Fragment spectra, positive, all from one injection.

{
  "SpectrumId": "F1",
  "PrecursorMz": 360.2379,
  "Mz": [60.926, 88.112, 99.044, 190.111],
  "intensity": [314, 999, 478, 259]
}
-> Tentative composition C18H34NO6+. A better scan would help confirm this. Confidence 0.89. The spectrum may be mixed. Eluted at 10.4 min. Energy setting: 30.
Annotated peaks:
  88.112 C5H14N+
  99.044 C5H7O2+

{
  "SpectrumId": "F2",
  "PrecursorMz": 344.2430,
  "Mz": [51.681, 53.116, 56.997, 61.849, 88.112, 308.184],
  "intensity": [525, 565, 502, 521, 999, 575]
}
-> Tentative composition C18H34NO5+. Some main peaks are unassigned, so the spectrum may be mixed. The spectrum may be mixed. Eluted at 10.4 min. Energy setting: 30.

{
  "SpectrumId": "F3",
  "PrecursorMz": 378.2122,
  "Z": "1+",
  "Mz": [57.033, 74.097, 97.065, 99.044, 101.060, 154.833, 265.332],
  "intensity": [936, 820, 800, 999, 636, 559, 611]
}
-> The ion is C17H32NO8+. A better scan would help confirm this. Confidence 0.96. Eluted at 10.4 min. Energy setting: 30.
Annotated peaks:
  57.033 C3H5O+
  97.065 C6H9O+
  99.044 C5H7O2+
  101.060 C5H9O2+

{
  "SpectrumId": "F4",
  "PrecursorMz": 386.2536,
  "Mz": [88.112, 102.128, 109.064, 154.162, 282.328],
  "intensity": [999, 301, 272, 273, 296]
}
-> Tentative composition C20H36NO6+. A better scan would help confirm this. Confidence 0.71. The spectrum may be mixed. Eluted at 10.4 min. Energy setting: 30.
Annotated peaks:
  88.112 C5H14N+
  102.128 C6H16N+
  109.064 C7H9O+

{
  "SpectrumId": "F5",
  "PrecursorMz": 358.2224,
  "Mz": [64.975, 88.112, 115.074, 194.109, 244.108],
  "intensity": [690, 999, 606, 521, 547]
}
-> Tentative composition C18H32NO6+. Another ion of the same compound would help confirm this. The spectrum may be mixed. Eluted at 10.4 min. Energy setting: 30.

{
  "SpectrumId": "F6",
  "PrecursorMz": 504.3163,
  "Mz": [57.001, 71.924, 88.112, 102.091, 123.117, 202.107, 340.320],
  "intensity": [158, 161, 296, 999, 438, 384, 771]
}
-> Tentative formulas, best first: C25H46NO9+ (score 0.85, explains 82%). Assuming C25H46NO9+: peaks explained: 340.320 C21H42NO2+, 202.107 C9H16NO4+, 123.117 C9H15+. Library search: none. The spectrum may be mixed. Eluted at 10.4 min. Energy setting: 30.

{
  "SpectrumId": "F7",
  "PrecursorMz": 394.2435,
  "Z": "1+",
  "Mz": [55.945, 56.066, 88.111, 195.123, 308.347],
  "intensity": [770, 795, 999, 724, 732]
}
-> Tentative composition C18H36NO8+. Another ion of the same compound would help confirm this. Some main peaks are unassigned, so the spectrum may be mixed. Eluted at 10.4 min. Energy setting: 30.

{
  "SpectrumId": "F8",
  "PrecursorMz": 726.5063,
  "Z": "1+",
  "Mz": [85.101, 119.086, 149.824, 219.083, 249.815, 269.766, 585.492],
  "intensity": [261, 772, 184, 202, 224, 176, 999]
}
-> Tentative composition C40H73NO8P+. Eluted at 10.4 min. Energy setting: 30.

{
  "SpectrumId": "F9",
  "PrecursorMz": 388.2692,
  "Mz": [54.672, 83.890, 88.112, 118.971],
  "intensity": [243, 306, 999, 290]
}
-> Tentative composition C20H38NO6+. Another ion of the same compound would help confirm this. Confidence 0.70. The spectrum may be mixed. Eluted at 10.4 min. Energy setting: 30.
Annotated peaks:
  88.112 C5H14N+

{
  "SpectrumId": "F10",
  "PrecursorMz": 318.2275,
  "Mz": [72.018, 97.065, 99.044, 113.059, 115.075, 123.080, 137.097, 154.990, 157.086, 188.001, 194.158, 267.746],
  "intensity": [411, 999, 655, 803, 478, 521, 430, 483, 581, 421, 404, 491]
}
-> Tentative composition C16H32NO5+. A better scan would help confirm this. Confidence 0.69. The spectrum may be mixed. Eluted at 10.4 min. Energy setting: 30.
Annotated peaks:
  97.065 C6H9O+
  99.044 C5H7O2+
  113.059 C6H9O2+
  115.075 C6H11O2+
  123.080 C8H11O+
  137.097 C9H13O+
  157.086 C8H13O3+

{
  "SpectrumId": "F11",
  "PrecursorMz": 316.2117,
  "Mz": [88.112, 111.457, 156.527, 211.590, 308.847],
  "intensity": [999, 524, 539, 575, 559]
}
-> Tentative composition C16H30NO5+. A better scan would help confirm this. Some main peaks are unassigned, so the spectrum may be mixed. The spectrum may be mixed. Eluted at 10.4 min. Energy setting: 30.

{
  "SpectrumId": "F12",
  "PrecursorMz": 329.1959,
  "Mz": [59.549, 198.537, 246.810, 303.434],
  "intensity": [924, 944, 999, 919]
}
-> Tentative composition C17H29O6+. Another ion of the same compound would help confirm this. Some main peaks are unassigned, so the spectrum may be mixed. The spectrum may be mixed. Eluted at 10.4 min. Energy setting: 30.

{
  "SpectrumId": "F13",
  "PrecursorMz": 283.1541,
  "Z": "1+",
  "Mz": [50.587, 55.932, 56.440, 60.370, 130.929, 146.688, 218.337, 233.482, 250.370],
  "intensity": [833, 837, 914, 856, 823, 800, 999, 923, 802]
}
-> Tentative composition C15H23O5+. Another ion of the same compound would help confirm this. Some main peaks are unassigned, so the spectrum may be mixed. The spectrum may be mixed. Eluted at 10.4 min. Energy setting: 30.

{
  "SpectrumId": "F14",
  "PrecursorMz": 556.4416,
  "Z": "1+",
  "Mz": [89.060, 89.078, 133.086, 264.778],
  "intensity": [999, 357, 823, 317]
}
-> C28H62NO9+; most likely C28H58O9 as [M+NH4]+. No structure assigned. Confidence 0.74. Eluted at 10.4 min. Energy setting: 30.
Annotated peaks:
  89.060 C4H9O2+
  133.086 C6H13O3+
Candidates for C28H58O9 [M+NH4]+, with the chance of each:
  Octaethylene glycol monododecyl ether, CCCCCCCCCCCCOCCOCCOCCOCCOCCOCCOCCOCCO 0.30
  CCCCCCOCCOCCOCCOCCOCCOCCOCCOCCOCCCCCC 0.06
  CCCCCCCOCCOCCOCCOCCOCCOCCOCCOCCOCCCCC 0.05
  none of these 0.59

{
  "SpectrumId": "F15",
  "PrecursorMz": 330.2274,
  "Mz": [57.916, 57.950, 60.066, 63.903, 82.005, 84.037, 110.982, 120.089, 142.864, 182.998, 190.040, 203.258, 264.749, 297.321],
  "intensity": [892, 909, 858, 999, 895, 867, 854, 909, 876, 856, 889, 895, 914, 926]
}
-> Tentative composition C17H32NO5+. A better scan would help confirm this. Some main peaks are unassigned, so the spectrum may be mixed. The spectrum may be mixed. Eluted at 10.4 min. Energy setting: 30.

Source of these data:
Organism: Caenorhabditis elegans
Instrument: Thermo Orbitrap ID-X Tribrid
Study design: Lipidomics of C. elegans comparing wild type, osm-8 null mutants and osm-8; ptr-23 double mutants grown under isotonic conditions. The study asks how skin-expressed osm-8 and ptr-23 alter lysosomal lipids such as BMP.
Method: positive mode lipidomics, C18
Genotype: osm-8(dr170) mutant
Medium: NGM plates with OP50, 51 mM NaCl
Time: day 1 adult
Material: whole worms (day 1 adults)
Title: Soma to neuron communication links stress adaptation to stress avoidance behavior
